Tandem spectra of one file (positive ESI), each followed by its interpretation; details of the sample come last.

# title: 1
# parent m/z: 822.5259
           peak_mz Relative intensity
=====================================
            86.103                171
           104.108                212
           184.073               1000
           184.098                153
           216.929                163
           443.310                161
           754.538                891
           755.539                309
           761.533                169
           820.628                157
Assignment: Tentatively the lipid PS 39:6 (C45H76NO10P, [M+H]+). tR 3.5 min.

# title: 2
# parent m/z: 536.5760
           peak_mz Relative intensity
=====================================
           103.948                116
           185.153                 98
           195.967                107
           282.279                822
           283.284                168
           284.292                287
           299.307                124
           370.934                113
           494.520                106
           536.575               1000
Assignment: Ion formula probably C36H74NO+. tR 3.9 min.

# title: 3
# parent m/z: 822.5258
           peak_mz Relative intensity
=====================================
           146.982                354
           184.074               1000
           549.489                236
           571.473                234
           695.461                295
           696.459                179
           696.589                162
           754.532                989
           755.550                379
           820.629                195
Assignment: Tentatively the lipid PS 39:6 (C45H76NO10P, [M+H]+). tR 3.5 min.

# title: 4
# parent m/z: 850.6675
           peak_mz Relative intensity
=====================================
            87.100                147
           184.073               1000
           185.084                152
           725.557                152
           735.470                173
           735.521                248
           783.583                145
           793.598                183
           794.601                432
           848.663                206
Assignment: Ion C50H93NO7P+, likely [M+H]+ of C50H92NO7P; structure open. tR 2.2 min.

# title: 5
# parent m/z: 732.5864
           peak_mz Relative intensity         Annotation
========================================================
           183.208                 63
           184.073               1000
           185.076                124
           339.287                311
           340.291                 94
           392.292                 83
           472.837                 65
           590.562                 79      C35H77NO3P+
           591.562                100
           592.573                 81
Assignment: Ion formula probably C41H83NO7P+. tR 2.2 min.

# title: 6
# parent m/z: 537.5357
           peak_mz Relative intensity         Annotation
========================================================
           109.102                 81           C8H13+
           204.919                 88
           216.922                 89
           281.294                112        C18H37N2+
           282.280               1000        C18H36NO+
           283.282                168
           284.286                125
           299.308                135
           340.373                 89
           535.516                 86
Assignment: Ion C34H69N2O2+, likely [M+H]+ of C34H68N2O2; structure open. tR 3.4 min.
Candidates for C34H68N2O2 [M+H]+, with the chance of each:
- N-[2-(hexadecanoylamino)ethyl]hexadecanamide, CCCCCCCCCCCCCCCC(=O)NCCNC(=O)CCCCCCCCCCCCCCC (0.38)
- 2-hexyl-N-[2-(2-hexyldecanoylamino)ethyl]decanamide, CCCCCCCCC(CCCCCC)C(=O)NCCNC(=O)C(CCCCCC)CCCCCCCC (0.04)
- something else (0.58)

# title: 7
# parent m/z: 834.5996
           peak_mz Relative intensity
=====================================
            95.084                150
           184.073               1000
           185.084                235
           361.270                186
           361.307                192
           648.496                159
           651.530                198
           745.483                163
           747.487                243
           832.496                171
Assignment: Ion formula probably C48H85NO8P+. tR 2.8 min.

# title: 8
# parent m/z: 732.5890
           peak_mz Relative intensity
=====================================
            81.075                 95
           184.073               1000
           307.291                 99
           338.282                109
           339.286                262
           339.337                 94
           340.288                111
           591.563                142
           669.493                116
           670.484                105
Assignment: Ion formula probably C41H83NO7P+. Likely class: Glycerophospholipids. tR 2.4 min.

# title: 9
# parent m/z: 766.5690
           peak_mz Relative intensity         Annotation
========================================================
            86.099                 77
           135.006                 76
           146.984                190
           184.074               1000
           186.075                 78        C8H12NO4+
           387.296                103
           623.499                 78
           624.505                 88
           669.445                 85
           709.505                117     C40H72NO7P+•
Assignment: Ion formula probably C44H81NO7P+. tR 2.5 min.

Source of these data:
MS platform: maXis
Run details: run type: blank; method: C18 reversed-phase, positive ESI, maXis qTOF
Data set: Cross Sectional CF Sputum Samples
Repository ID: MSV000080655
